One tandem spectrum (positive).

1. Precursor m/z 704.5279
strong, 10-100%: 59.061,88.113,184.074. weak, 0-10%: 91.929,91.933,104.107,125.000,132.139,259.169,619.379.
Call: Fragments with one fitting formula: 132.139 C7H18NO+, 88.113 C5H14N+, 59.061 C2H7N2+. No formula scored well. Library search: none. tR 3.3 min.

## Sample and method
Mass spectrometer: Q-Exactive
Preparation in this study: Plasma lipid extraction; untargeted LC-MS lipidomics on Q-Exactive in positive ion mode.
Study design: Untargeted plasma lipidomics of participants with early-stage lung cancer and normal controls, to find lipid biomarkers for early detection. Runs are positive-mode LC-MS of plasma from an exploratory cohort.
Sample metadata: run type: pooled QC
Dataset: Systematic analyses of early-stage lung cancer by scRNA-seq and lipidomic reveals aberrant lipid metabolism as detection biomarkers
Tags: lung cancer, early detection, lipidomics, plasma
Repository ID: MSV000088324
